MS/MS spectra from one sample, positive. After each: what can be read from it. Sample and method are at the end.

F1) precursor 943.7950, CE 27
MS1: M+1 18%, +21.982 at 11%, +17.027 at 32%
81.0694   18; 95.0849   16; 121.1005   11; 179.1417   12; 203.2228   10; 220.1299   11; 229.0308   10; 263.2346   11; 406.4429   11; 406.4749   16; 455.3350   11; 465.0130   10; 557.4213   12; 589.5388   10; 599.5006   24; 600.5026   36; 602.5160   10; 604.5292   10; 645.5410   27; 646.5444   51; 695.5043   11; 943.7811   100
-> By mass alone: 121.1005 C9H13+, 95.0849 C7H11+, 81.0694 C6H9+. Retention time: 13.7 min.

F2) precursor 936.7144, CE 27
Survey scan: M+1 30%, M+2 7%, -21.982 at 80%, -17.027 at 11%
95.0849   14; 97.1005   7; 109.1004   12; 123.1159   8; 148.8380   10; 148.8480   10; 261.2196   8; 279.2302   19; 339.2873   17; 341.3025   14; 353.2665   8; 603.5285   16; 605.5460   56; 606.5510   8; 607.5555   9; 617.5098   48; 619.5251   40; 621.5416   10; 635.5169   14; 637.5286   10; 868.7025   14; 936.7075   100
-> By mass alone: 123.1159 C9H15+, 109.1004 C8H13+, 97.1005 C7H13+, 95.0849 C7H11+. Retention time: 13.7 min.

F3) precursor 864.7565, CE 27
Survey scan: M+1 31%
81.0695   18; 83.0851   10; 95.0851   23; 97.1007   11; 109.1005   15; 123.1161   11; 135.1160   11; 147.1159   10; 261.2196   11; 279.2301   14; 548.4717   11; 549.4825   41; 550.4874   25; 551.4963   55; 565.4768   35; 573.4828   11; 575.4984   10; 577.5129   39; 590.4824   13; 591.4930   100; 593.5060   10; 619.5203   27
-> Best ion formula, uncertain: C53H100NO7+. Retention time: 13.8 min.

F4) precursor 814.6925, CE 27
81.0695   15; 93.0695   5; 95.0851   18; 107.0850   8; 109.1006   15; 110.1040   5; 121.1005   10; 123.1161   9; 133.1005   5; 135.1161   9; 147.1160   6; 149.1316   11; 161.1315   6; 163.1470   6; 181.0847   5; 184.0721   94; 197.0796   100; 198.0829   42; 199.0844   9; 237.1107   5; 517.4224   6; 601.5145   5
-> By mass alone: 163.1470 C12H19+, 161.1315 C12H17+, 149.1316 C11H17+, 147.1160 C11H15+, 135.1161 C10H15+, 123.1161 C9H15+, 121.1005 C9H13+, 109.1006 C8H13+, 107.0850 C8H11+, 95.0851 C7H11+, 93.0695 C7H9+, 81.0695 C6H9+. The spectrum may be mixed. Retention time: 13.8 min.

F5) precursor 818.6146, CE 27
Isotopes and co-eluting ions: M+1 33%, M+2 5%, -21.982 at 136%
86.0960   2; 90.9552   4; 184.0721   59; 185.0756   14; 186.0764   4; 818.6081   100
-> Likely formula C48H84NO7P ([M+H]+, ion C48H85NO7P+). Likely class: Glycerophospholipids. Confidence 0.87. Retention time: 13.9 min.
Peak formulas, by exact mass: m/z 184.0721 C5H15NO4P+; m/z 818.6081 C48H85NO7P+ (precursor)

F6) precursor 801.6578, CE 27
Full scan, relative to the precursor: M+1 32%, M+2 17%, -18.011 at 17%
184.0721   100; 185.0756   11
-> Likely the lipid PC O-38:2 (C46H90NO7P, [M+H]+). What was isolated is the M+1 isotope of that ion. Confidence 0.83. Retention time: 13.9 min.

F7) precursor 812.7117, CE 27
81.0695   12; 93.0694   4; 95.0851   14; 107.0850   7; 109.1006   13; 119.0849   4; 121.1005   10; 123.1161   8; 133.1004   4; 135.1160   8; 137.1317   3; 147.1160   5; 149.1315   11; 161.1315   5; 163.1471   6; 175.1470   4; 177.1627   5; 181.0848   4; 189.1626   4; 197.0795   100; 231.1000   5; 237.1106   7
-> Best ion formula, uncertain: C52H94NO5+. This ion alone may not settle the call. Confidence 0.83. The spectrum may be mixed. Retention time: 14.0 min.
Peak formulas, by exact mass: m/z 81.0695 C6H9+; m/z 93.0694 C7H9+; m/z 95.0851 C7H11+; m/z 107.0850 C8H11+; m/z 109.1006 C8H13+; m/z 121.1005 C9H13+; m/z 123.1161 C9H15+; m/z 135.1160 C10H15+; m/z 147.1160 C11H15+; m/z 149.1315 C11H17+; m/z 161.1315 C12H17+; m/z 163.1471 C12H19+; m/z 175.1470 C13H19+; m/z 177.1627 C13H21+; m/z 181.0848 C10H13O3+; m/z 189.1626 C14H21+; m/z 197.0795 C10H13O4+; m/z 231.1000 C14H15O3+; m/z 237.1106 C13H17O4+

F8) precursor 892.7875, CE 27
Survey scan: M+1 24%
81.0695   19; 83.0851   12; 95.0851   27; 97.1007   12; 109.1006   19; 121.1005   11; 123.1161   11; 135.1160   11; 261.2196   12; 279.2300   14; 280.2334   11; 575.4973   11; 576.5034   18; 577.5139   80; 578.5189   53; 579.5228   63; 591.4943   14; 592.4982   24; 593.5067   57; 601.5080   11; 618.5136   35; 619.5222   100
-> Ion formula C55H104NO7+; adduct and structure open. What was isolated is the M+2 isotope of that ion. Confidence 0.95. Retention time: 14.1 min.

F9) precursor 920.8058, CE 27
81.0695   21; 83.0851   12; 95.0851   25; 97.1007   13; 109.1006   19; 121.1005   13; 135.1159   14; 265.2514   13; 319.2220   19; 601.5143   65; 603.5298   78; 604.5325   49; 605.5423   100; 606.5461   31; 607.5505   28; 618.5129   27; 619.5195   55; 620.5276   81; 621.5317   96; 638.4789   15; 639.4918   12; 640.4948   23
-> By mass alone: 135.1159 C10H15+, 121.1005 C9H13+, 109.1006 C8H13+, 97.1007 C7H13+, 95.0851 C7H11+, 83.0851 C6H11+, 81.0695 C6H9+. Retention time: 14.1 min.

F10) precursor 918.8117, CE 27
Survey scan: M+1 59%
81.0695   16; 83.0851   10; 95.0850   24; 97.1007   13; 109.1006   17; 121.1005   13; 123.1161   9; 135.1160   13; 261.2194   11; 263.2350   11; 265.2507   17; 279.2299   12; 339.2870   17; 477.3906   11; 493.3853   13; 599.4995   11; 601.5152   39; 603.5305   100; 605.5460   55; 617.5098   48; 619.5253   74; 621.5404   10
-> Best ion formula, uncertain: C57H108NO7+. The call may need more than this one scan. Confidence 0.73. Retention time: 14.4 min.
Peak formulas, by exact mass: m/z 81.0695 C6H9+; m/z 83.0851 C6H11+; m/z 95.0850 C7H11+; m/z 97.1007 C7H13+; m/z 109.1006 C8H13+; m/z 121.1005 C9H13+; m/z 123.1161 C9H15+; m/z 135.1160 C10H15+; m/z 261.2194 C18H29O+; m/z 263.2350 C18H31O+; m/z 265.2507 C18H33O+; m/z 279.2299 C18H31O2+; m/z 339.2870 C21H39O3+; m/z 477.3906 C30H53O4+; m/z 493.3853 C30H53O5+; m/z 601.5152 C39H69O4+; m/z 603.5305 C39H71O4+; m/z 605.5460 C39H73O4+; m/z 617.5098 C39H69O5+; m/z 619.5253 C39H71O5+; m/z 621.5404 C39H73O5+

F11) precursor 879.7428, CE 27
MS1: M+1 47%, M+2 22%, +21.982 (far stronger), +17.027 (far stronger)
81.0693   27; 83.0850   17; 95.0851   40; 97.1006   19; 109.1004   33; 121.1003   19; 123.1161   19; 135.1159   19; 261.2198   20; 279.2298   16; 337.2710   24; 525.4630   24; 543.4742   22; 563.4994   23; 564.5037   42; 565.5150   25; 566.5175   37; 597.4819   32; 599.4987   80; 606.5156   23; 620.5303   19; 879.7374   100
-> Best ion formula, uncertain: C57H99O6+. Retention time: 14.4 min.
Peak formulas, by exact mass: m/z 81.0693 C6H9+; m/z 83.0850 C6H11+; m/z 95.0851 C7H11+; m/z 97.1006 C7H13+; m/z 109.1004 C8H13+; m/z 121.1003 C9H13+; m/z 123.1161 C9H15+; m/z 135.1159 C10H15+; m/z 261.2198 C18H29O+; m/z 279.2298 C18H31O2+; m/z 337.2710 C21H37O3+; m/z 525.4630 C36H61O2+; m/z 543.4742 C36H63O3+; m/z 563.4994 C36H67O4+; m/z 565.5150 C36H69O4+; m/z 597.4819 C39H65O4+; m/z 599.4987 C39H67O4+; m/z 879.7374 C57H99O6+ (precursor)

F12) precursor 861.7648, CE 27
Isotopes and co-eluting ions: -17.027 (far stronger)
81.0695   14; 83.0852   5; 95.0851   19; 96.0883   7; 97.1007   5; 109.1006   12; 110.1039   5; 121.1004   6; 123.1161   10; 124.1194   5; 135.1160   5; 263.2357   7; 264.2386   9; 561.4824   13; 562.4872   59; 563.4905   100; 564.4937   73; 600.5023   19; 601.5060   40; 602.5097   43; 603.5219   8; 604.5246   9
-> Best ion formula, uncertain: C53H101N2O6+. This ion alone may not settle the call. Confidence 0.87. Retention time: 14.5 min.
Peak formulas, by exact mass: m/z 81.0695 C6H9+; m/z 83.0852 C6H11+; m/z 95.0851 C7H11+; m/z 97.1007 C7H13+; m/z 109.1006 C8H13+; m/z 121.1004 C9H13+; m/z 123.1161 C9H15+; m/z 135.1160 C10H15+; m/z 263.2357 C18H31O+; m/z 564.4937 C35H66NO4+; m/z 602.5097 C38H68NO4+; m/z 604.5246 C38H70NO4+

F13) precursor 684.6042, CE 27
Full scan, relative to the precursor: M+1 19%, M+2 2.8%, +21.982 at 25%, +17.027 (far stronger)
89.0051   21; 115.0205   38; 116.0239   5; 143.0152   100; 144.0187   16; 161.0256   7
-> Likely formula C42H82O4S ([M+H]+, ion C42H83O4S+). What was isolated is the M+1 isotope of that ion. Confidence 0.71. Retention time: 14.5 min.

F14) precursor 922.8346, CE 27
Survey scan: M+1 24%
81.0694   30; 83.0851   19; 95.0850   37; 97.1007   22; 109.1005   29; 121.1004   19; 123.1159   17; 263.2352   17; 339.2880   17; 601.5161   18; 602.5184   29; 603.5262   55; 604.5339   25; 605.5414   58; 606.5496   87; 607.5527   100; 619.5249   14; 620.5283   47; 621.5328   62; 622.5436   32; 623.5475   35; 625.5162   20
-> Ion formula C57H110NO7+; adduct and structure open. Likely class: Glycerolipids. What was isolated is the M+2 isotope of that ion. Confidence 0.97. Retention time: 14.5 min.

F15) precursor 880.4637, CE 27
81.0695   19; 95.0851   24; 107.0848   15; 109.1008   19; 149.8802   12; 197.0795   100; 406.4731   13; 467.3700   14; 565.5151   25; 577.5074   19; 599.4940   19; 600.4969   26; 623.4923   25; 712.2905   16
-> By mass alone: 109.1008 C8H13+, 107.0848 C8H11+, 95.0851 C7H11+, 81.0695 C6H9+. Retention time: 14.6 min.

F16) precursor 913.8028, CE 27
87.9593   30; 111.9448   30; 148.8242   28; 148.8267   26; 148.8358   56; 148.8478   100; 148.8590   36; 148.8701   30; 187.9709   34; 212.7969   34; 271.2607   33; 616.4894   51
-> Best ion formula, uncertain: C58H106NO6+. What was isolated is the M+1 isotope of that ion. Retention time: 14.6 min.

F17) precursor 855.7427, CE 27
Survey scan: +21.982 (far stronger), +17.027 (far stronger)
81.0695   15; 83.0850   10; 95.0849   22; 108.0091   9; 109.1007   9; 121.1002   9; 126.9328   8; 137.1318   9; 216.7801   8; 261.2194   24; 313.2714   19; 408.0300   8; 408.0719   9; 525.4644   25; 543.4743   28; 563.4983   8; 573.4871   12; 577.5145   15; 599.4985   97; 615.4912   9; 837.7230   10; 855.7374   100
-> Likely formula C55H98O6 ([M+H]+, ion C55H99O6+). Likely class: Glycerolipids. Confidence 0.89. Retention time: 14.7 min.
Peak formulas, by exact mass: m/z 81.0695 C6H9+; m/z 83.0850 C6H11+; m/z 95.0849 C7H11+; m/z 109.1007 C8H13+; m/z 121.1002 C9H13+; m/z 137.1318 C10H17+; m/z 261.2194 C18H29O+; m/z 313.2714 C19H37O3+; m/z 525.4644 C36H61O2+; m/z 543.4743 C36H63O3+; m/z 563.4983 C36H67O4+; m/z 573.4871 C37H65O4+; m/z 577.5145 C37H69O4+; m/z 599.4985 C39H67O4+; m/z 615.4912 C39H67O5+; m/z 837.7230 C55H97O5+ loss of H2O; m/z 855.7374 C55H99O6+ (precursor)

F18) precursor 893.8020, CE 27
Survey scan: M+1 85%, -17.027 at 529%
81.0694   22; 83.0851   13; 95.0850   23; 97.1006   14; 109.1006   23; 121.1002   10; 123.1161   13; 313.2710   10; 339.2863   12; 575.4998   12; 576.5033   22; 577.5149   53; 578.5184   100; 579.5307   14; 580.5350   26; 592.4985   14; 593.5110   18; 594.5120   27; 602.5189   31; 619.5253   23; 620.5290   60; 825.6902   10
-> Ion formula C55H106NO7+; adduct and structure open. Likely class: Glycerolipids. What was isolated is the M+1 isotope of that ion. Confidence 0.95. Retention time: 14.7 min.

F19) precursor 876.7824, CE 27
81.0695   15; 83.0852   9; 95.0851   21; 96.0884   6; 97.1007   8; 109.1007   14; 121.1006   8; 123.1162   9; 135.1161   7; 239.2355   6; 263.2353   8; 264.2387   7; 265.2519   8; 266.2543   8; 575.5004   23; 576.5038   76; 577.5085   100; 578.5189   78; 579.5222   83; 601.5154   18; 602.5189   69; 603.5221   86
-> By mass alone: 135.1161 C10H15+, 123.1162 C9H15+, 121.1006 C9H13+, 109.1007 C8H13+, 97.1007 C7H13+, 95.0851 C7H11+, 83.0852 C6H11+, 81.0695 C6H9+. Retention time: 14.8 min.

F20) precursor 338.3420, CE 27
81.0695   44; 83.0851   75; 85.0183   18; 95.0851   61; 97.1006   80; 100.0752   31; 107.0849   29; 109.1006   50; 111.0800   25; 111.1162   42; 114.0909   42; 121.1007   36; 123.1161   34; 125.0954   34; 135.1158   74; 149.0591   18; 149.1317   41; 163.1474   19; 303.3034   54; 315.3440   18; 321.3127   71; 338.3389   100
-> Likely formula C22H43NO ([M+H]+, ion C22H44NO+). Likely class: Fatty Acyls. Confidence 0.94. Retention time: 14.9 min.
Peak formulas, by exact mass: m/z 81.0695 C6H9+; m/z 83.0851 C6H11+; m/z 95.0851 C7H11+; m/z 97.1006 C7H13+; m/z 100.0752 C5H10NO+; m/z 107.0849 C8H11+; m/z 109.1006 C8H13+; m/z 111.0800 C7H11O+; m/z 111.1162 C8H15+; m/z 114.0909 C6H12NO+; m/z 121.1007 C9H13+; m/z 123.1161 C9H15+; m/z 125.0954 C8H13O+; m/z 135.1158 C10H15+; m/z 149.1317 C11H17+; m/z 163.1474 C12H19+; m/z 303.3034 C22H39+ loss of H2O + NH3; m/z 321.3127 C22H41O+ loss of NH3; m/z 338.3389 C22H44NO+ (precursor)

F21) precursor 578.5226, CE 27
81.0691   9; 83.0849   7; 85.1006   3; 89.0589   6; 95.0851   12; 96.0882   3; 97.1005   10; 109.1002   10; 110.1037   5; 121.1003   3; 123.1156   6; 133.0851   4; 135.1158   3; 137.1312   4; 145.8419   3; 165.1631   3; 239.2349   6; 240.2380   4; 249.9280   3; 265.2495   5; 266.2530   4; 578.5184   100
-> By mass alone: 165.1631 C12H21+, 135.1158 C10H15+, 121.1003 C9H13+, 97.1005 C7H13+, 95.0851 C7H11+, 89.0589 C4H9O2+, 85.1006 C6H13+, 83.0849 C6H11+, 81.0691 C6H9+. Possible markers: 89.0589 (polyethylene glycol unit). Retention time: 14.9 min.

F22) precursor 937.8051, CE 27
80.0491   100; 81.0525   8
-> Best ion formula, uncertain: C60H106NO6+. What was isolated is the M+1 isotope of that ion. Confidence 0.66. Retention time: 14.9 min.

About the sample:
Organism: Helicoverpa armigera
Acquired on: Thermo Fusion Tribrid Orbitrap
Study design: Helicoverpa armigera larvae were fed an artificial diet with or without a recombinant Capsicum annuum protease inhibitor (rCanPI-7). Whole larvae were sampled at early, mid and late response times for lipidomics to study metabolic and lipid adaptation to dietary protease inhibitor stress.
Method: positive mode
Time: early response (0.5-6 h)
Material: whole larvae
Medium: artificial diet
Treatment: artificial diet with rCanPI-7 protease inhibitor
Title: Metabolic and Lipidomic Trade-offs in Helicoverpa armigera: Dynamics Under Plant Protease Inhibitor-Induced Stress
